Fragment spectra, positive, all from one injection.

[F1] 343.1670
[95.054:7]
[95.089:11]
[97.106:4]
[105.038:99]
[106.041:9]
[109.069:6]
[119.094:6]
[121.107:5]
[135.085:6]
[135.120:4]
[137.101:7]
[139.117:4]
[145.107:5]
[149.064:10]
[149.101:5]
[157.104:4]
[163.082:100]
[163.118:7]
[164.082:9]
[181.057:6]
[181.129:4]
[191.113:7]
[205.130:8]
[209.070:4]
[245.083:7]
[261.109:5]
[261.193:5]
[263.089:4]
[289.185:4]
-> Tentative composition C19H23N2O4+. Some main peaks are unassigned, so the spectrum may be mixed. It comes off at 5.3 min.

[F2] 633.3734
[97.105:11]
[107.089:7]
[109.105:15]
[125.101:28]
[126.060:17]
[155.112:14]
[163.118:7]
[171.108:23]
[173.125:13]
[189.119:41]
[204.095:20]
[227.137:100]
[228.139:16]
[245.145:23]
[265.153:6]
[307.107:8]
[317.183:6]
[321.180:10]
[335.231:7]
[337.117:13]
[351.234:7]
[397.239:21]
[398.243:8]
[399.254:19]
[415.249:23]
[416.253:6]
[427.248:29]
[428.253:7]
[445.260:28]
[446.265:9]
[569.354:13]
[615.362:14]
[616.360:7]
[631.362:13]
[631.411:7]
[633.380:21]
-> Precursor loses H2O to 615.362, CH2O2 + H2O to 569.354. It comes off at 5.6 min.

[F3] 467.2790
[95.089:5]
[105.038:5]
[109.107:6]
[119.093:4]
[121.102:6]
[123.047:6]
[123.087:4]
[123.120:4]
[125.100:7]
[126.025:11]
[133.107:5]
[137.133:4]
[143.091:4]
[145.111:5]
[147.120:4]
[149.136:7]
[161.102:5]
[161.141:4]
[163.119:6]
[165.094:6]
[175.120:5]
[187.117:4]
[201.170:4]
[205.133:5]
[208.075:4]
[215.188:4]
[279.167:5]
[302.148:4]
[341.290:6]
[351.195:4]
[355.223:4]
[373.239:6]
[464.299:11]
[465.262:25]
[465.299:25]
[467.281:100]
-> By mass alone: 161.141 C6H17N4O+, 137.133 C10H17+, 121.102 C9H13+. It comes off at 5.6 min.

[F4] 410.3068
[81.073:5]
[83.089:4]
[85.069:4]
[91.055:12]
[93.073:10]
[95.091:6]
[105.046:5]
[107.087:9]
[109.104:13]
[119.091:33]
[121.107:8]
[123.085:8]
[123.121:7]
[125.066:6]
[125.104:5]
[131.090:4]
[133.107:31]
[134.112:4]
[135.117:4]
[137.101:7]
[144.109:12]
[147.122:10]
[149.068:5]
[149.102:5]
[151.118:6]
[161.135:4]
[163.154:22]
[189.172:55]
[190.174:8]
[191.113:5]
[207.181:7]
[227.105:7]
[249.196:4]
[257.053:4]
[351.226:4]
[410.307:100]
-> By mass alone: 163.154 C6H19N4O+, 107.087 C8H11+. It comes off at 5.7 min.

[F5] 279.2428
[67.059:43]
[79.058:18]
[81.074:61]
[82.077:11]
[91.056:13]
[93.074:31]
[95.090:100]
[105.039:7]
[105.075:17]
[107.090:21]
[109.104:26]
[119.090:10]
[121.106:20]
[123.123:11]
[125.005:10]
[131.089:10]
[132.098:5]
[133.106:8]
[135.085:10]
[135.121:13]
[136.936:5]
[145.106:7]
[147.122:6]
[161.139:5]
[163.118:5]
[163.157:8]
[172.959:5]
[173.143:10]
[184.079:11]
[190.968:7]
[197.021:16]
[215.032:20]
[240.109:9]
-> By mass alone: 163.157 C6H19N4O+. It comes off at 6.6 min.

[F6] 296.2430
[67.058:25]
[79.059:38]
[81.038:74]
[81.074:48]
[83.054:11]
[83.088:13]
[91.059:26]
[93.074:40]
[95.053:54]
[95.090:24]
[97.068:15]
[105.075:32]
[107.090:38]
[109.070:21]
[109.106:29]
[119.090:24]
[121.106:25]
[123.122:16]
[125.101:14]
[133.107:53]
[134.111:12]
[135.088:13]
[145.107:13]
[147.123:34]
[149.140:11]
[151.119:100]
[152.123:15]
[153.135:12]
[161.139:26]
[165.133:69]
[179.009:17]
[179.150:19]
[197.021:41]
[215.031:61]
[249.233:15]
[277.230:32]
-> By mass alone: 161.139 C6H17N4O+, 149.140 C5H17N4O+. It comes off at 6.8 min.

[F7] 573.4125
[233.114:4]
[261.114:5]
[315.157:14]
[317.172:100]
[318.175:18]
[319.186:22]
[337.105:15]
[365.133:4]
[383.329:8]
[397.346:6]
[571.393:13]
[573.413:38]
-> C33H58NaO6+; most likely C33H58O6 as [M+Na]+. No structure assigned. Confidence 0.77. It comes off at 9.8 min.

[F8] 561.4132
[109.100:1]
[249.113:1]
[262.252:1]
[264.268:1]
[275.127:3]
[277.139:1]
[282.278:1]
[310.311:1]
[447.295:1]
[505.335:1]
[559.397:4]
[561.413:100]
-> Formula candidates: C29H57N2O8+ (91% of fragment height). It comes off at 10.0 min.

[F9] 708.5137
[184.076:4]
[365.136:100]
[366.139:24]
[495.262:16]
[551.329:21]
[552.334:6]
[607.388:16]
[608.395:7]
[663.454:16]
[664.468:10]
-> Formula candidates: C37H75NO9P+ (100% of fragment height). Precursor loses C2H7N to 663.454. It comes off at 11.4 min.

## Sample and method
Source: Homo sapiens
MS platform: maXis
Study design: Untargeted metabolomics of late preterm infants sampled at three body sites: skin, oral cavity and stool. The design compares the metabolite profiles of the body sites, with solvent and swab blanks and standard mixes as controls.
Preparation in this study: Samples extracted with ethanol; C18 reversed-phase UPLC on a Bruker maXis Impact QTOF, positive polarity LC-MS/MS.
Clinical group: healthy late preterm infant
Method: C18 RP-UPLC maXis Impact positive mode
Material: feces
Keywords: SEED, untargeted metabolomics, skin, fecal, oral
